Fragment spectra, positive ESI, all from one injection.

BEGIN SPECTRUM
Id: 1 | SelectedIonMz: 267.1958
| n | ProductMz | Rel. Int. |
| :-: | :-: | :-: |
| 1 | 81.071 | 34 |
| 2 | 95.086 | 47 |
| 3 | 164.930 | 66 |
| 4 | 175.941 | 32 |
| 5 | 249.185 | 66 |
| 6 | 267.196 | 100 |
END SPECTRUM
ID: Ion formula probably C16H27O3+. Elutes at 23.9 min. Collision energy 25.

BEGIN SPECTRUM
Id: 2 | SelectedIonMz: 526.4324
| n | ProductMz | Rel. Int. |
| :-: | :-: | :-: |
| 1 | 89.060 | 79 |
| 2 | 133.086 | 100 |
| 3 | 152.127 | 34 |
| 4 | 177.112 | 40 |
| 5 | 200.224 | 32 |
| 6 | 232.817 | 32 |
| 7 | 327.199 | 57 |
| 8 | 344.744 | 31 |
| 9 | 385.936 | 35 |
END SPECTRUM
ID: Ion formula probably C27H60NO8+. A better scan would help confirm this. Elutes at 23.9 min. Collision energy 25.

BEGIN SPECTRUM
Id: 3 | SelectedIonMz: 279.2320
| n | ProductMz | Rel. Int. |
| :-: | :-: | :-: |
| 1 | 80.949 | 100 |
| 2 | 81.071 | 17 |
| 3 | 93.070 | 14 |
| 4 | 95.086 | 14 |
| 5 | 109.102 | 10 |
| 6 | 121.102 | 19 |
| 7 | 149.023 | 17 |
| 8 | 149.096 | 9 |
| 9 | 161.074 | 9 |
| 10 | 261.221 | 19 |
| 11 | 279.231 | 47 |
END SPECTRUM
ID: Ion formula C18H31O2+; adduct and structure open. The spectrum may be mixed. Elutes at 23.9 min. Collision energy 25.

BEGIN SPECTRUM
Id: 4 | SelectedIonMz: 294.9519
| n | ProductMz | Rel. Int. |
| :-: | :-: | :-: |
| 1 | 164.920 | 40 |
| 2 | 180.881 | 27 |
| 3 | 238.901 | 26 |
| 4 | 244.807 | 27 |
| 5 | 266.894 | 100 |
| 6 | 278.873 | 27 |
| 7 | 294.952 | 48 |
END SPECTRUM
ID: Likely inorganic or metal-containing ion. Confidence 0.65. The spectrum may be mixed. Elutes at 23.9 min. Collision energy 25.

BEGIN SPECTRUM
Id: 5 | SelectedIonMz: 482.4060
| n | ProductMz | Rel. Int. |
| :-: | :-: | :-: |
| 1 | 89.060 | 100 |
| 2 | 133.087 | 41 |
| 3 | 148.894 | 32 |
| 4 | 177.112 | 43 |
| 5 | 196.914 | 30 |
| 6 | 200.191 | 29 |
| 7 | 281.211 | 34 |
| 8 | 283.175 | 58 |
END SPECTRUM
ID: [M+NH4]+ of C25H52O7; a weak lead is CCCCCCCCCCCCCOCCOCCOCCOCCOCCOCCO or something close to it. Confidence 0.51. Elutes at 23.9 min. Collision energy 25.
Structure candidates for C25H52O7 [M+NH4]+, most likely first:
- CCCCCCCCCCCCCOCCOCCOCCOCCOCCOCCO: 30%
- other: 70%

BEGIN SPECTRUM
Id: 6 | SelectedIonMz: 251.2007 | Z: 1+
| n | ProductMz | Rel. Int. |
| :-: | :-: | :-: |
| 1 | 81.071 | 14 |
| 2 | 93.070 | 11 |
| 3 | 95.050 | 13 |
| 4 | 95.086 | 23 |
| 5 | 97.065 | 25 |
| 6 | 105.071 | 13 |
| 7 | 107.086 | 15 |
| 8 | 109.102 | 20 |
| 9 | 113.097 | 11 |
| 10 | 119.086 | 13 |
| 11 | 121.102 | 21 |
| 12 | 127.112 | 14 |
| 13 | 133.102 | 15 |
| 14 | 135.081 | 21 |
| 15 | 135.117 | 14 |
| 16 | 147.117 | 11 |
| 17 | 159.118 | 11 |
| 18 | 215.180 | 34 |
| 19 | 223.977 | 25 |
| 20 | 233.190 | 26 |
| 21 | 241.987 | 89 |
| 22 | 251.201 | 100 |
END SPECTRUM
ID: Ion formula C16H27O2+; adduct and structure open. Confidence 0.91. Elutes at 24.0 min. Collision energy 25.
Peak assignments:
- 251.201 C16H27O2+ precursor
- 233.190 C16H25O+ (loss of H2O)
- 215.180 C16H23+ (loss of 2 H2O)
- 147.117 C11H15+
- 135.117 C10H15+
- 135.081 C9H11O+
- 133.102 C10H13+
- 127.112 C8H15O+
- 121.102 C9H13+
- 119.086 C9H11+
- 113.097 C7H13O+
- 109.102 C8H13+
- 107.086 C8H11+
- 105.071 C8H9+
- 97.065 C6H9O+
- 95.086 C7H11+
- 95.050 C6H7O+
- 93.070 C7H9+
- 81.071 C6H9+

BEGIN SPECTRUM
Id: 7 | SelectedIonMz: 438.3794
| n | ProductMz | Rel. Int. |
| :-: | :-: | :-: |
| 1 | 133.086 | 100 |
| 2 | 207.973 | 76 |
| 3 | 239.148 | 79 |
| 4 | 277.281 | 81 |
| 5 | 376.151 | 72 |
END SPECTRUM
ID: Ion formula C23H52NO6+; adduct and structure open. A better scan would help confirm this. Elutes at 24.0 min. Collision energy 25.

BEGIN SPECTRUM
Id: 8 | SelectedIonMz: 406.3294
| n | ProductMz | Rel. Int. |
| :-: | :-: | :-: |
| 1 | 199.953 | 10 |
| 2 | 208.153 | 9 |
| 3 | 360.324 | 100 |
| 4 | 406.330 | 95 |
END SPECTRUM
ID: Ion formula probably C23H45NNaO3+. Elutes at 24.0 min. Collision energy 25.

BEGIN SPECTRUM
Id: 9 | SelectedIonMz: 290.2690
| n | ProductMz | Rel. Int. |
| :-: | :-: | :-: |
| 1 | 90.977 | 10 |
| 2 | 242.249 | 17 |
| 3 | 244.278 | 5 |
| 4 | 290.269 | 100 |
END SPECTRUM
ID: Ion formula probably C16H36NO3+. Confidence 0.79. Elutes at 24.0 min. Collision energy 25.
Peak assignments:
- 290.269 C16H36NO3+ precursor
- 242.249 C15H32NO+ (loss of CH4O2)
Structure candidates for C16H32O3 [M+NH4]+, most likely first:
- 16-hydroxypalmitic acid, O=C(O)CCCCCCCCCCCCCCCO: 11%
- other: 89%

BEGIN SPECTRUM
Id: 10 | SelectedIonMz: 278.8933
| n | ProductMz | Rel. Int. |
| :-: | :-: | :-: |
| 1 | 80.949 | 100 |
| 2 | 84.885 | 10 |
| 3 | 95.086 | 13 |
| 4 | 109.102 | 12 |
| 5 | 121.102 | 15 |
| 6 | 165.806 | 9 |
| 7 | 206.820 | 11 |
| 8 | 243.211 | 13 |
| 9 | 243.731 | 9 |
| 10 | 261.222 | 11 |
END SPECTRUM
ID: Likely inorganic or metal-containing ion. A better scan would help confirm this. Confidence 0.78. The spectrum may be mixed. Elutes at 24.0 min. Collision energy 25.

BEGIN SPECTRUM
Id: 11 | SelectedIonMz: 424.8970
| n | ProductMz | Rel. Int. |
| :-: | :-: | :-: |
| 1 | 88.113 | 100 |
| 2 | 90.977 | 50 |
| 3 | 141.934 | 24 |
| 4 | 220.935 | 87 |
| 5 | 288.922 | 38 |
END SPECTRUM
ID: Likely inorganic or metal-containing ion. Confidence 0.65. The spectrum may be mixed. Elutes at 24.0 min. Collision energy 25.

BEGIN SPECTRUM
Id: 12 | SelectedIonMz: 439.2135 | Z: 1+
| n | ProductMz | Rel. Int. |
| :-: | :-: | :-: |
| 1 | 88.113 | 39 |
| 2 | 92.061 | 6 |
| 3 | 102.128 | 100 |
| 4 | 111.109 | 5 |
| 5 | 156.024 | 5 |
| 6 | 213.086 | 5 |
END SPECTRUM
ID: Small ions: 102.128 C6H16N+, 88.113 C5H14N+. Elutes at 24.0 min. Collision energy 25.

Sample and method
Source: Homo sapiens
Acquired on: Thermo Q Exactive Orbitrap
Extract: methanol-chloroform lipid extraction
Material: renal cancer cells
Genotype: STBD1 knockdown (shSTBD1)
Method: positive ion mode
Strain: RCC4
Medium: DMEM with 10% fetal bovine serum
Dataset: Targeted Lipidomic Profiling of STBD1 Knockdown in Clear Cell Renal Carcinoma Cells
